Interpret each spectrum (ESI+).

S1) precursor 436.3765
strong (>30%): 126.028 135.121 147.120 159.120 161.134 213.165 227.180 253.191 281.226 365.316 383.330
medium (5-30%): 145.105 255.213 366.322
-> C27H50NO3+; most likely C27H46O3 as [M+NH4]+. No structure assigned. Some main peaks are unassigned, so the spectrum may be mixed. RT 4.2 min.

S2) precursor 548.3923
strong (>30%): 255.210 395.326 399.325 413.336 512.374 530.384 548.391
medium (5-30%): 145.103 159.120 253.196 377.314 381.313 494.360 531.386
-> Tentative formulas, best first: C32H54NO6+ (score 0.85, explains 83%). Assuming C32H54NO6+: assigned ions: 530.384 C32H52NO5+, 512.374 C32H50NO4+, 494.360 C32H48NO3+, 413.336 C28H45O2+, 399.325 C27H43O2+, 395.326 C28H43O+, 381.313 C27H41O+, 255.210 C19H27+, 253.196 C19H25+. Neutral losses: H2O to 530.384, 2 H2O to 512.374, 3 H2O to 494.360. RT 4.9 min.

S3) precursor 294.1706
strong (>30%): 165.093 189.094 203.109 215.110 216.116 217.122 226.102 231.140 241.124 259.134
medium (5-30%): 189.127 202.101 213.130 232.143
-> C16H24NO4+; most likely C16H20O4 as [M+NH4]+. No structure assigned. RT 5.0 min.

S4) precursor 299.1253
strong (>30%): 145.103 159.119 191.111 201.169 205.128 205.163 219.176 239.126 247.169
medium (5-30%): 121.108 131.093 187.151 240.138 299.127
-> Best ion formula, uncertain: C16H20NaO4+. This ion alone may not settle the call. Some main peaks are unassigned, so the spectrum may be mixed. RT 5.0 min.

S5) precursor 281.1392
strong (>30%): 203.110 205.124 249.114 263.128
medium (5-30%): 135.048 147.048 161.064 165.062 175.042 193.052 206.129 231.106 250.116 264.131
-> C15H21O5+; most likely C15H20O5 as [M+H]+. No structure assigned. RT 5.6 min.
Peak assignments: 205.124 C13H17O2+ (loss of C2H4O3); 249.114 C14H17O4+ (loss of CH4O); 263.128 C15H19O4+ (loss of H2O)
Chance of each structure for C15H20O5 [M+H]+: Cytosporone S, CCCCCC1OC(=O)Cc2cc(OC)c(O)c(O)c21: 21%; 6-hydroxy-5,7-dimethoxy-3-pentyl-3H-2-benzofuran-1-one, CCCCCC1OC(=O)c2c1cc(OC)c(O)c2OC: 17%; 3-hexyl-6,7-dihydroxy-5-methoxy-3H-2-benzofuran-1-one, CCCCCCC1OC(=O)c2c1cc(OC)c(O)c2O: 6%; other: 56%

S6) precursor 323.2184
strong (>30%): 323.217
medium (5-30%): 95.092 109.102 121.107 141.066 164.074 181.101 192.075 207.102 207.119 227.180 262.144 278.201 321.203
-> Best ion formula, uncertain: C19H31O4+. A better scan would help confirm this. RT 5.7 min.

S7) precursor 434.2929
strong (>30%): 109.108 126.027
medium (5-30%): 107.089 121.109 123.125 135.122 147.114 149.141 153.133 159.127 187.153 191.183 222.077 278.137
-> By mass alone: 149.141 C5H17N4O+. RT 5.8 min.

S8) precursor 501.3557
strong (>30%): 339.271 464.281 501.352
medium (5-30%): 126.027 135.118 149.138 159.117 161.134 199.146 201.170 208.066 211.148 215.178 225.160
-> By mass alone: 149.138 C5H17N4O+, 135.118 C10H15+. RT 6.2 min.

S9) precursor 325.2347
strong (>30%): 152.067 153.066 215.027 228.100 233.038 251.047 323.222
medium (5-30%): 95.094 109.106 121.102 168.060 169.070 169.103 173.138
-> Best ion formula, uncertain: C19H33O4+. A better scan would help confirm this. Some main peaks are unassigned, so the spectrum may be mixed. RT 6.5 min.

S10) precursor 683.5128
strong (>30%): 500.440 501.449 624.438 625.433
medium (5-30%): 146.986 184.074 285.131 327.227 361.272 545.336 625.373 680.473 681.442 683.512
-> C36H73N2NaO6P+; most likely C36H73N2O6P as [M+Na]+. No structure assigned. A better scan would help confirm this. RT 7.7 min.
Peak assignments: 624.438 C33H64NNaO6P+ (loss of C3H9N); 625.433 C32H63N2NaO6P+ (loss of C4H10); 683.512 precursor

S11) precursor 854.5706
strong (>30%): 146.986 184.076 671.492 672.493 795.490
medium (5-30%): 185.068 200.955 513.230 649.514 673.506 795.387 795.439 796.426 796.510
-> Best ion formula, uncertain: C48H82NNaO8P+. Class: Glycerophospholipids. A better scan would help confirm this. RT 8.3 min.
Peak assignments: 184.076 C12H10NO+; 200.955 C4H3NaO6P+; 795.490 C45H73NaO8P+ (loss of C3H9N)

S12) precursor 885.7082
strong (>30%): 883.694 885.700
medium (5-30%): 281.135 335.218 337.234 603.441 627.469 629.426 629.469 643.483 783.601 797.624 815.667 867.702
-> Neutral losses: H2O to 867.702. RT 9.7 min.

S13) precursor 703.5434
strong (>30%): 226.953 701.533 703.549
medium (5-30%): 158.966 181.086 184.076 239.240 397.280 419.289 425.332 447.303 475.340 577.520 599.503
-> Unassigned. RT 10.4 min.

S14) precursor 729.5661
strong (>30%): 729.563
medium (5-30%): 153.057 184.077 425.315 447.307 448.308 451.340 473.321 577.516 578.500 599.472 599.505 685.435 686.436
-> Best ion formula, uncertain: C45H77O7+. RT 10.6 min.
Peak assignments: 447.307 C27H43O5+; 451.340 C27H47O5+; 473.321 C29H45O5+; 577.516 C37H69O4+; 599.472 C38H63O5+; 599.505 C39H67O4+; 729.563 precursor

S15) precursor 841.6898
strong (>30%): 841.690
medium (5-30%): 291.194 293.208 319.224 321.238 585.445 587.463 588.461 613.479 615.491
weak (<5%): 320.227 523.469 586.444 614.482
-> Best ion formula, uncertain: C53H93O7+. RT 11.0 min.
Peak assignments: 291.194 C18H27O3+; 293.208 C18H29O3+; 319.224 C20H31O3+; 523.469 C33H63O4+; 585.445 C37H61O5+; 587.463 C37H63O5+; 613.479 C39H65O5+; 615.491 C39H67O5+; 841.690 precursor

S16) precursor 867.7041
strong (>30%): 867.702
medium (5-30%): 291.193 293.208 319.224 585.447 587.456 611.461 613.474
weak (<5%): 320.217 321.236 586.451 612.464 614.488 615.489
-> Best ion formula, uncertain: C53H96NaO7+. RT 11.2 min.
Peak assignments: 321.236 C18H34NaO3+; 611.461 C37H64NaO5+; 613.474 C37H66NaO5+; 615.489 C37H68NaO5+; 867.702 precursor

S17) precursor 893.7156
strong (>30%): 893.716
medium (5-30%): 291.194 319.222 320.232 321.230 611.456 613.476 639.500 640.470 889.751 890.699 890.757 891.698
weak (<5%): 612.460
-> Not annotated. RT 11.3 min.

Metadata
Source given for the study: animalia
Acquired on: maXis
Preparation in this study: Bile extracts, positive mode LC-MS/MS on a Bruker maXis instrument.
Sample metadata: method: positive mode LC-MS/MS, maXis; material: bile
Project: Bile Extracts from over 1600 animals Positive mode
Keywords: Bile Acids, Animals, Bile Salts
